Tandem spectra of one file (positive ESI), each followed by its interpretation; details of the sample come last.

{"Title": "F1", "SelectedIonMz": 332.3310, "peak_mz": [91.0541,140.9866,161.0214,164.9202,240.2676,242.8611,275.1255,332.3312], "intensity": [96,6,6,5,100,5,5,90], "ann": ["C7H7+","","","","C16H34N+ (C7H8 lost)","","","C23H42N+ (precursor)"]}
[M]+ of C23H42N; a weak lead is Benzyl-dimethyl-tetradecylammonium, CCCCCCCCCCCCCC[N+](C)(C)Cc1ccccc1 or something close to it. Likely class: Benzene and substituted derivatives. Estimated probability 0.55. RT = 6.8 min.
Chance of each structure: Benzyl-dimethyl-tetradecylammonium, CCCCCCCCCCCCCC[N+](C)(C)Cc1ccccc1 as [M]+: 0.55; N-benzylhexadecan-1-amine, CCCCCCCCCCCCCCCCNCc1ccccc1 as [M+H]+: 0.05; N-benzyl-14-methylpentadecan-1-amine, CC(C)CCCCCCCCCCCCCNCc1ccccc1 as [M+H]+: 0.05; not listed: 0.35

{"Title": "F2", "SelectedIonMz": 808.5817, "peak_mz": [86.0953,121.1008,146.9815,200.9521,226.9507,336.9278,467.2515,504.3440,603.5320,625.5149,626.5194,749.5078,751.5121,808.5793], "intensity": [12,2,100,6,4,4,5,4,13,45,18,47,7,91], "ann": ["","","C2H5NaO4P+","","","","C23H41NaO6P+","","","","","C41H75NaO8P+ (C3H9N lost)","","C44H84NNaO8P+ (precursor)"]}
The ion is C44H84NNaO8P+. Likely class: Glycerophospholipids. Estimated probability 0.95. RT = 12.7 min

{"Title": "F3", "SelectedIonMz": 286.1810, "peak_mz": [80.9483,100.0827,135.0041,159.0683,175.0621,186.0528,188.0697,201.0771,214.0863,286.1786], "intensity": [5,5,8,9,51,42,10,7,5,100], "ann": ["","","","C10H9NO+•","C10H9NO2+•","","C11H10NO2+ (C7H14 lost)","","C13H12NO2+ (C5H12 lost)","C18H24NO2+ (precursor)"]}
Tentative composition C18H24NO2+. Estimated probability 0.67. RT = 7.4 min.
Chance of each structure for C18H23NO2 [M+H]+: CCCCCCCC=Cc1[nH]c2ccccc2c(=O)c1O (in silico): 0.16; not listed: 0.84

{"Title": "F4", "SelectedIonMz": 808.5832, "peak_mz": [86.0963,109.0994,146.9816,147.9846,265.2540,467.2546,504.3440,526.3279,603.5350,625.5158,749.5076,750.5118,751.5159,808.5812], "intensity": [14,2,100,2,3,8,2,2,19,38,43,21,6,76], "ann": ["C5H12N+","","C2H5NaO4P+","","","","","","C39H71O4+","","C41H75NaO8P+ (C3H9N lost)","","","C44H84NNaO8P+ (precursor)"]}
The ion is C44H84NNaO8P+. Likely class: Glycerophospholipids. Estimated probability 0.95. RT = 10.0 min

{"Title": "F5", "SelectedIonMz": 301.1412, "peak_mz": [99.9788,159.0679,172.0749,240.2326,299.2188], "intensity": [26,100,45,24,29], "ann": ["","C10H9NO+•","C11H10NO+","",""]}
Tentative composition C14H17N6O2+. Estimated probability 0.51. RT = 7.2 min

{"Title": "F6", "SelectedIonMz": 493.3497, "peak_mz": [57.0705,109.1011,127.1111,158.9627,179.0656,206.1296,237.1122,296.8990,313.2639,327.2500,349.2349,363.1634,491.2955,493.3512], "intensity": [8,10,20,9,6,6,6,6,6,100,28,8,8,80], "ann": ["C4H9+","C8H13+","C8H15O+","","","","C13H17O4+","","","C17H36NaO4+","C19H34NaO4+","","","C27H50NaO6+ (precursor)"]}
Tentative composition C27H50NaO6+. RT = 10.3 min

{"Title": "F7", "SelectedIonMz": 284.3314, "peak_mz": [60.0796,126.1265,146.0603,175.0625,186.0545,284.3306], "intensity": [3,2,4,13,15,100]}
Tentative composition C19H42N+. RT = 7.1 min

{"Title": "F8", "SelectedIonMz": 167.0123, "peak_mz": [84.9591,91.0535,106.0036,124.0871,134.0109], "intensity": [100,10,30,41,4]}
Unassigned. RT = 13.4 min

{"Title": "F9", "SelectedIonMz": 166.0974, "peak_mz": [80.0492,107.0607,124.0872], "intensity": [5,41,100], "ann": ["C5H6N+ (C3H6N2O lost)","C6H7N2+ (C2H5NO lost)","C6H10N3+ (C2H2O lost)"]}
Ion C8H12N3O+, likely [M+H]+ of C8H11N3O; structure open. Estimated probability 0.97. RT = 12.2 min.
Chance of each structure for C8H11N3O [M+H]+: CC(=O)Nc1cc(C)cc(N)n1 (in silico): 0.09; CC(=O)Nc1ccc(C)c(N)n1 (in silico): 0.05; CC(=O)Nc1nc(N)ccc1C (in silico): 0.05; not listed: 0.81

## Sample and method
Organism: Pseudomonas aeruginosa
MS platform: impact HD
Study design: Seven Pseudomonas aeruginosa strains (two lab strains and five cystic fibrosis clinical isolates) were grown in dialyzed mucin artificial sputum medium (SCFM2) and profiled by LC-MS/MS. The aim was to compare secondary metabolite production across strains, such as acyl putrescines, rhamnolipids and phenazines.
This injection: time: 48 h; origin: laboratory strain; extract: ethyl acetate:methanol 1:1; medium: dialyzed bovine submaxillary mucin SCFM2 artificial sputum medium; strain: PA14
Title: Pseudomonas aeruginosa Strains in dBSM SCFM2
